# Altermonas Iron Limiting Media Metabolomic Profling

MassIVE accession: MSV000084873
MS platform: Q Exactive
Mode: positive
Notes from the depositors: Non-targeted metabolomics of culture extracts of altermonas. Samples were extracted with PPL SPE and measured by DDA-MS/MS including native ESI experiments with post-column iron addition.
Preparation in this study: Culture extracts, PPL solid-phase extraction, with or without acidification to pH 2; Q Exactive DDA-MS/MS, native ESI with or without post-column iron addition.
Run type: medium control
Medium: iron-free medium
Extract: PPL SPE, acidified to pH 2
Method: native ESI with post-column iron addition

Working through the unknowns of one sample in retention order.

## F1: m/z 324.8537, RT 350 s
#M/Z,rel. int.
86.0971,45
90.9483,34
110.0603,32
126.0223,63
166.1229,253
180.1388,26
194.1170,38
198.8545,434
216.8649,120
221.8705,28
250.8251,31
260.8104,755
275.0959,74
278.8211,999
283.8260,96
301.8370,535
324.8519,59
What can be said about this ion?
Reads as inorganic or metal-containing ion.

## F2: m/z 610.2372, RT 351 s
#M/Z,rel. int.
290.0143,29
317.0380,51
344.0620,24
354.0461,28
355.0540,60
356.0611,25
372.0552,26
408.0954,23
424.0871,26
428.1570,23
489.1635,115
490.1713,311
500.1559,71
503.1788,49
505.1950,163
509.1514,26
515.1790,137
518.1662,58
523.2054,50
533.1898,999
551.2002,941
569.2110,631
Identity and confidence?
No annotation.

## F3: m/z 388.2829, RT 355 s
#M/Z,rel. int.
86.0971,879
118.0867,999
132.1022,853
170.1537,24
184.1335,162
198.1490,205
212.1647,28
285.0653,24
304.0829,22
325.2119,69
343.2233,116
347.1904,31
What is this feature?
By mass alone: 132.1022 C6H14NO2+, 118.0867 C5H12NO2+, 86.0971 C5H12N+. Possible markers: 86.0971 (leucine or isoleucine immonium).

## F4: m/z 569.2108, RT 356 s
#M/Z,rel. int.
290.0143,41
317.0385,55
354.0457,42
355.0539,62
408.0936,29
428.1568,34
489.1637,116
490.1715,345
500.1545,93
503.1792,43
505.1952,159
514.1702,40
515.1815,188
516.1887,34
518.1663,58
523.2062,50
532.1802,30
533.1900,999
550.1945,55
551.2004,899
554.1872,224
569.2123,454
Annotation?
Precursor loses H2O to 551.2004, 2 H2O to 533.1900, CH2O2 + H2O to 505.1952. Candidate ion formulas, none certain: C27H34N2NaO10+ (score 0.74, explains 100%). If right, neutral C27H34N2O10, [M+Na]+. If C27H34N2NaO10+: fragment formulas: 551.2004 C27H32N2NaO9+, 523.2062 C26H32N2NaO8+, 505.1952 C26H30N2NaO7+, 355.0539 C15H12N2NaO7+, 354.0457 C14H12NO10+, 317.0385 C12H10N2NaO7+, 290.0143 C9H8NO10+.

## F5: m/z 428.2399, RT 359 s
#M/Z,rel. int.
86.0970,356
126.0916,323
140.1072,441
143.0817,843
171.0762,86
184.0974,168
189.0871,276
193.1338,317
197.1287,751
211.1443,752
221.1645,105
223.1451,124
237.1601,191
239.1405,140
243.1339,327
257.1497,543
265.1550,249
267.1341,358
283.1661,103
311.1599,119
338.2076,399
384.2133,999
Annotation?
Candidate ion formulas, none certain: C20H34N3O7+ (score 0.85, explains 100%). If right, neutral C20H33N3O7, [M+H]+. If C20H34N3O7+: main product ions: 384.2133 C18H30N3O6+, 338.2076 C17H28N3O4+, 311.1599 C15H23N2O5+, 283.1661 C14H23N2O4+, 267.1341 C13H19N2O4+, 265.1550 C14H21N2O3+, 257.1497 C12H21N2O4+, 243.1339 C11H19N2O4+, 239.1405 C12H19N2O3+, 237.1601 C13H21N2O2+, 223.1451 C12H19N2O2+, 221.1645 C13H21N2O+, 211.1443 C11H19N2O2+, 197.1287 C10H17N2O2+, 193.1338 C11H17N2O+, 189.0871 C7H13N2O4+, 184.0974 C9H14NO3+, 171.0762 C7H11N2O3+, 143.0817 C6H11N2O2+, 140.1072 C8H14NO+, 126.0916 C7H12NO+, 86.0970 C5H12N+.

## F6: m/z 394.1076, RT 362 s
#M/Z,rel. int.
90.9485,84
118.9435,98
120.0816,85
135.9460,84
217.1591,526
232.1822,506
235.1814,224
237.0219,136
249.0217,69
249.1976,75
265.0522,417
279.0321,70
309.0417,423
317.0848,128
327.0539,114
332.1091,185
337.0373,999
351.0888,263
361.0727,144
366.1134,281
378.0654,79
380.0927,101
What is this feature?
Probably not a sample metabolite as such: iron adduct ion, FeC18H26O6+.

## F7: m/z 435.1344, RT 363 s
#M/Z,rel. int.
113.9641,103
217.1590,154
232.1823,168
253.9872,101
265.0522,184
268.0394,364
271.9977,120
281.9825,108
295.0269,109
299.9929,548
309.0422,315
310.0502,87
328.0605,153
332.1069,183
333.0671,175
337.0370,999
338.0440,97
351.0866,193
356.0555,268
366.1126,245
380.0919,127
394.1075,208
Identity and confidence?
Probably not a sample metabolite as such: iron adduct ion, FeC17H32N2O5Cl+.

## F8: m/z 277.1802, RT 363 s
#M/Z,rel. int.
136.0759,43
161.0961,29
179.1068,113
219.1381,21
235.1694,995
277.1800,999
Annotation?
Ion C17H25O3+, likely [M+H]+ of C17H24O3; structure open.
Possible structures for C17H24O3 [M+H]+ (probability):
(3,6-ditert-butyl-2-formylphenyl) acetate, CC(=O)Oc1c(C(C)(C)C)ccc(C(C)(C)C)c1C=O (0.09)
(2,6-ditert-butyl-4-formylphenyl) acetate, CC(=O)Oc1c(C(C)(C)C)cc(C=O)cc1C(C)(C)C (0.04)
CC(=O)OC=C1C=C(C(C)(C)C)C(=O)C(C(C)(C)C)=C1 (0.03)
other (0.84)
Fragment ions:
m/z 179.1068 C11H15O2+ (loss of C6H10O)
m/z 235.1694 C15H23O2+ (loss of C2H2O)
m/z 277.1800 precursor

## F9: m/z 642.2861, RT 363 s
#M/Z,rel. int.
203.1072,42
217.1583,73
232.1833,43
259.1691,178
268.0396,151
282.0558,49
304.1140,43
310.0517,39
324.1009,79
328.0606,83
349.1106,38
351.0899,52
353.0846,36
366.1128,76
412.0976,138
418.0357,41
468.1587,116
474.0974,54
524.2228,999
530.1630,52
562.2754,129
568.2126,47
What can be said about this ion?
Candidate ion formulas, none certain: C41H40NO6+ (score 0.12, explains 100%).

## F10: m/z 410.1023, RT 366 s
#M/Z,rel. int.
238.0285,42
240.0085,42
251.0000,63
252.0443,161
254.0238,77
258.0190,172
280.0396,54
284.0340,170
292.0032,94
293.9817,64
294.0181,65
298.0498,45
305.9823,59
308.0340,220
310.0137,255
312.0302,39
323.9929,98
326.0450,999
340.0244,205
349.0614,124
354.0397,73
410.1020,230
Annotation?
Probably not a sample metabolite as such: iron adduct ion, FeC18H26O7+.

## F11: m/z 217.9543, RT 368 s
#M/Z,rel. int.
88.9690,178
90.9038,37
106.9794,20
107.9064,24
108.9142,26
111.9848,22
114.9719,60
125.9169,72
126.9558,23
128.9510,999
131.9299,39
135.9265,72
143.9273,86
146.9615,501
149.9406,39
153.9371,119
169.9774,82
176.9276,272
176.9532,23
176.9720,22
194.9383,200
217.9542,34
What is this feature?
Reads as inorganic or metal-containing ion.

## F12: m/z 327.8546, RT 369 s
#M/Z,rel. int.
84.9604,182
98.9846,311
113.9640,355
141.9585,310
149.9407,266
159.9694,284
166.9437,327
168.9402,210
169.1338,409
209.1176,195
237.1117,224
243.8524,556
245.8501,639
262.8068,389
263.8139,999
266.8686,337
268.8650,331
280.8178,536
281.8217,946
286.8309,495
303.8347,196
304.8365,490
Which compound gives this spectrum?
Reads as inorganic or metal-containing ion.

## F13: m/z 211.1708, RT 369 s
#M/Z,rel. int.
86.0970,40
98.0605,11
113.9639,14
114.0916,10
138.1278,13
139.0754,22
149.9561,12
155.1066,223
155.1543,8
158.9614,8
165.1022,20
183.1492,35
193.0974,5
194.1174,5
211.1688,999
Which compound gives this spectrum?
Unassigned.

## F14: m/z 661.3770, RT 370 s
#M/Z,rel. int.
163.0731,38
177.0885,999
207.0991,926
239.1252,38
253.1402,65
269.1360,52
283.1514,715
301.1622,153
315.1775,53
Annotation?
Candidate ion formulas, none certain: C31H58NaO13+ (score 0.33, explains 83%).

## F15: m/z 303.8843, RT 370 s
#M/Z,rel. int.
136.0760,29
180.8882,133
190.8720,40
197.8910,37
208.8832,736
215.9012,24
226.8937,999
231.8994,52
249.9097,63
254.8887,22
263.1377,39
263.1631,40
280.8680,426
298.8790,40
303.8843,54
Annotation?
Reads as inorganic or metal-containing ion.

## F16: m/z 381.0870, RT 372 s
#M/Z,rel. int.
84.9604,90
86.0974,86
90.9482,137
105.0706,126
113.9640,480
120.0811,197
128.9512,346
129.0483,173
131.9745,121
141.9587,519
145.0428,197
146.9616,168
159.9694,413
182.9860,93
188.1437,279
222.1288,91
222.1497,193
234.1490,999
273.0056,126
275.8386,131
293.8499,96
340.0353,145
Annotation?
Probably not a sample metabolite as such: iron adduct ion, FeC16H23NO6+.

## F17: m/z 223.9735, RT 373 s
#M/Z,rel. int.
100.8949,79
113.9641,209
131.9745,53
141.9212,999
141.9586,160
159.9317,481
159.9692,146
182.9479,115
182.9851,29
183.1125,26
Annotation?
Reads as inorganic or metal-containing ion.

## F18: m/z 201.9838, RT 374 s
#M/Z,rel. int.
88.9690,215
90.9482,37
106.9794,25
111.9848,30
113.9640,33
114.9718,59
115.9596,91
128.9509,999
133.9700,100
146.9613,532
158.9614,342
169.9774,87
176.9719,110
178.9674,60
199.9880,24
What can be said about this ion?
Reads as inorganic or metal-containing ion.

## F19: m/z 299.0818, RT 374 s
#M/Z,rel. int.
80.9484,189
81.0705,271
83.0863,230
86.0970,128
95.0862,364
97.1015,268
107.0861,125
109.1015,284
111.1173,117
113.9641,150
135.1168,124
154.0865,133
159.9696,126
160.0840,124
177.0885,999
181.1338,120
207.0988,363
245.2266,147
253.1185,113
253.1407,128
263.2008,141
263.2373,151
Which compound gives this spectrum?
By mass alone: 154.0865 C8H12NO2+, 111.1173 C8H15+, 109.1015 C8H13+, 107.0861 C8H11+, 97.1015 C7H13+, 95.0862 C7H11+, 86.0970 C5H12N+, 83.0863 C6H11+, 81.0705 C6H9+.

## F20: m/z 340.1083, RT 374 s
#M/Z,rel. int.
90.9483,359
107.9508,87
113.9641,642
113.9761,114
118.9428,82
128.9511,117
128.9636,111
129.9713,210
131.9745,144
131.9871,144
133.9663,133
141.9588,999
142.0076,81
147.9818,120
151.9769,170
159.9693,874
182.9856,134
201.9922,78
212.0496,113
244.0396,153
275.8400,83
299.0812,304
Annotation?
Probably not a sample metabolite as such: iron adduct ion, FeC14H24N2O4+.

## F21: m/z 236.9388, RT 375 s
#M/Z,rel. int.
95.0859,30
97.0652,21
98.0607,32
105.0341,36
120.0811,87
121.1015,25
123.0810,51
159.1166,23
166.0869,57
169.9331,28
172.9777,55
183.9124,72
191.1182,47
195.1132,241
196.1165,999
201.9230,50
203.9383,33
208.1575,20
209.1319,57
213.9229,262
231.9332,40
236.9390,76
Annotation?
Reads as inorganic or metal-containing ion. A better scan would help confirm this.

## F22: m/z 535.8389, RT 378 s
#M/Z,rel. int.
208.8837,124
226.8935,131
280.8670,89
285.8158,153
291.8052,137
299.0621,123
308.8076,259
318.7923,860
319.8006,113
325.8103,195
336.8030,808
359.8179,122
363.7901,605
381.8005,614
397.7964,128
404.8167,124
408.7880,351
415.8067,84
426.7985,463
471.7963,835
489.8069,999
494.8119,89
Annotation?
Reads as inorganic or metal-containing ion.
